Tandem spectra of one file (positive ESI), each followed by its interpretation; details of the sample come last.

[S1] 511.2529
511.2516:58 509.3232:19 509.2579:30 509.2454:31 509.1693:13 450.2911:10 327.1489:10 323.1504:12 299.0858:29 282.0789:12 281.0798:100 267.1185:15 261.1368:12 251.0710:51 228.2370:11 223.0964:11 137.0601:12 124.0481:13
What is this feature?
Tentative composition C22H35N6O8+. The call may need more than this one scan. Estimated probability 0.73. tR 13.9 min.
Peaks:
511.2516 C22H35N6O8+ (precursor)
323.1504 C17H23O6+
299.0858 C10H13N5O6+•
281.0798 C15H11N3O3+•
267.1185 C9H19N2O7+
261.1368 C15H19NO3+•
251.0710 C16H11O3+
223.0964 C12H15O4+
137.0601 C8H9O2+
Ranked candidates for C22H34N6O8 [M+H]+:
CC(NC(=O)C1CCCN1C(=O)CNC(=O)C1CC(O)CN1C(=O)C1CCCN1C(=O)CN)C(=O)O: 0.45
none of these: 0.55

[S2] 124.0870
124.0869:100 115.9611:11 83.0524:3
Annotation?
Tentative composition C6H10N3+. This scan alone may not settle the call. tR 14.0 min.

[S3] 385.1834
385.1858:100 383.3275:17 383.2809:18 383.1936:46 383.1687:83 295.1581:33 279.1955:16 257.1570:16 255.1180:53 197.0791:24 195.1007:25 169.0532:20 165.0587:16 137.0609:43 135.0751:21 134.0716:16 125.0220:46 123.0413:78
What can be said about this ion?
Low-mass fragments fit 134.0716 C7H8N3+. tR 14.0 min.

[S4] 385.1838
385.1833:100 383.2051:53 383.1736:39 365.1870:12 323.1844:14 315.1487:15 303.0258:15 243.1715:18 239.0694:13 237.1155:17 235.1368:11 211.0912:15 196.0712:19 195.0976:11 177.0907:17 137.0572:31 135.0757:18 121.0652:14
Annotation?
Low-mass fragments fit 121.0652 C8H9O+. tR 13.9 min.

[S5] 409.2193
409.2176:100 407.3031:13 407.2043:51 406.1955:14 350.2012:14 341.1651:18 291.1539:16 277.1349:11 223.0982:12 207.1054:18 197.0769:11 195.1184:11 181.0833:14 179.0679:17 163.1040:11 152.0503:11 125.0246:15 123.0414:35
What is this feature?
Low-mass fragments fit 152.0503 C11H6N+. tR 13.9 min.

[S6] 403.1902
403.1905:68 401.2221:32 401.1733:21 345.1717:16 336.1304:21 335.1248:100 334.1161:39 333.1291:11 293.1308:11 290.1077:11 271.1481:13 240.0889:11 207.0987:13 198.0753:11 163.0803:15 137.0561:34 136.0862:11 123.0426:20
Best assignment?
Losses from the precursor: C5H8O4 to 271.1481. tR 14.0 min.

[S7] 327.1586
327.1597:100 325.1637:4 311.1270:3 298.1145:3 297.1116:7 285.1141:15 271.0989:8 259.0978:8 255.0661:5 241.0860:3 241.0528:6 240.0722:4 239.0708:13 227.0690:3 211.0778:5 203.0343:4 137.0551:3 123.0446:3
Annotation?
Composition C20H23O4+; not identified further. This scan alone may not settle the call. tR 13.9 min.

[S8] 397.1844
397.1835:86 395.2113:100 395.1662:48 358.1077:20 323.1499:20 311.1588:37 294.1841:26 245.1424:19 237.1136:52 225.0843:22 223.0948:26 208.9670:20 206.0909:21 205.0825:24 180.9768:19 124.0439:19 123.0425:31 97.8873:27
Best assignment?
Tentative composition C18H30NaO8+. This scan alone may not settle the call. tR 13.9 min.

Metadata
Organism or sample type: Citrus sinensis
Instrument: maXis 4G
Preparation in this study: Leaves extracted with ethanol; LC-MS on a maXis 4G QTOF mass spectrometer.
Run details: method: maXis 4G LC-MS; extract: ethanol; material: leaf
Dataset: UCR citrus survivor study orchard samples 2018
